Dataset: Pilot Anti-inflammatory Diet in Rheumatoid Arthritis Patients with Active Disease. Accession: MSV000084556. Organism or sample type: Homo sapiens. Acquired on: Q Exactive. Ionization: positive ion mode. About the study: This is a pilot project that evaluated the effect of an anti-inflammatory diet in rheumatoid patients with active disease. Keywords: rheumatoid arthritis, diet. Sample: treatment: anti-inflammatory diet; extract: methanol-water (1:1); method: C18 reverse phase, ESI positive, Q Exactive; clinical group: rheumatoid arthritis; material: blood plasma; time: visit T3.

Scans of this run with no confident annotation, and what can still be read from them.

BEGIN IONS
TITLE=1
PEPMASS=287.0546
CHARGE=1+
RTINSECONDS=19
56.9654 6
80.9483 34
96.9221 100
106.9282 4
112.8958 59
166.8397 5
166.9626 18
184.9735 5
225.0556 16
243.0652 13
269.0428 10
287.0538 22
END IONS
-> Likely inorganic or metal-containing ion. Confidence 0.65.

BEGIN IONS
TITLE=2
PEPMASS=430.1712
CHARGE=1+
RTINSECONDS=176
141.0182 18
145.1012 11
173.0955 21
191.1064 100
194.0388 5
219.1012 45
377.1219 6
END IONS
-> Tentatively CC(Cc1ccc(C(C)C(=O)OC2OC(C(=O)O)C(O)C(O)C2O)cc1)C(=O)O or a related isomer (C19H24O10, [M+NH4]+). Confidence 0.50.
Candidates for C19H24O10 [M+NH4]+, with the chance of each: CC(Cc1ccc(C(C)C(=O)OC2OC(C(=O)O)C(O)C(O)C2O)cc1)C(=O)O: 35%; CC(Cc1ccc(C(C)C(=O)O)cc1)C(=O)OC1OC(C(=O)O)C(O)C(O)C1O (in silico): 4%; something else: 61%
Peak formulas, by exact mass: m/z 219.1012 C13H15O3+; m/z 191.1064 C12H15O2+; m/z 173.0955 C12H13O+; m/z 145.1012 C11H13+; m/z 141.0182 C6H5O4+

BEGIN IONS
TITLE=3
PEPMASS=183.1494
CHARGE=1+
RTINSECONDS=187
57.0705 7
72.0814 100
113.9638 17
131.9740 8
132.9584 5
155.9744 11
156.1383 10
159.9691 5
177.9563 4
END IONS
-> Ion C10H19N2O+, likely [M+H]+ of C10H18N2O; structure open. This scan alone may not settle the call. Confidence 0.91.
Peak formulas, by exact mass: m/z 156.1383 C9H18NO+; m/z 72.0814 C4H10N+; m/z 57.0705 C4H9+

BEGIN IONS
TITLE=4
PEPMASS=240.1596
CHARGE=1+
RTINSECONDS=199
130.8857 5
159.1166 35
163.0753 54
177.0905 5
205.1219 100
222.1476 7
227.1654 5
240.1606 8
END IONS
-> [M+NH4]+ of C13H18O3, probably 2-Hydroxyibuprofen, CC(C(=O)O)c1ccc(CC(C)(C)O)cc1. Confidence 0.81.
Candidates for C13H18O3 [M+NH4]+, with the chance of each: 2-Hydroxyibuprofen, CC(C(=O)O)c1ccc(CC(C)(C)O)cc1: 81%; something else: 19%
Peak formulas, by exact mass: m/z 240.1606 precursor; m/z 205.1219 C13H17O2+; m/z 177.0905 C11H13O2+; m/z 163.0753 C10H11O2+ (*Cc1ccc(C(C)C(=O)O)cc1); m/z 159.1166 C12H15+

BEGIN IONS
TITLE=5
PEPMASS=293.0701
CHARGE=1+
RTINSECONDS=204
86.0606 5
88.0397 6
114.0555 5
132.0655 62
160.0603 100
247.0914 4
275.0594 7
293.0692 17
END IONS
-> Tentative composition C12H13N4O3S+. Another ion of the same compound would help confirm this. Confidence 0.63.
Peak formulas, by exact mass: m/z 293.0692 precursor; m/z 275.0594 C12H11N4O2S+; m/z 114.0555 C5H8NO2+; m/z 88.0397 C3H6NO2+; m/z 86.0606 C4H8NO+

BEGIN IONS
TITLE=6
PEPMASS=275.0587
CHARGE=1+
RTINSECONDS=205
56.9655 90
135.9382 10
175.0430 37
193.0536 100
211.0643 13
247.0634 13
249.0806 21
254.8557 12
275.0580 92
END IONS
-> Reads as calcium adduct ion (CaC13H15O4+). Confidence 0.83.

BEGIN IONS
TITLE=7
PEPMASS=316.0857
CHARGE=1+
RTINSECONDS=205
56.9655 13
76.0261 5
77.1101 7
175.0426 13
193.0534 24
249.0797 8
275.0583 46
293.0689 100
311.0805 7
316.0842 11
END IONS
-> Reads as calcium adduct ion (CaC15H18NO4+). Confidence 0.67.

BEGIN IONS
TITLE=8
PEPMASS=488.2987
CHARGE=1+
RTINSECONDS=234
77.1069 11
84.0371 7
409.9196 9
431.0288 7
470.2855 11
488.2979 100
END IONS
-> The ion is C26H43NNaO6+. Another ion of the same compound would help confirm this.
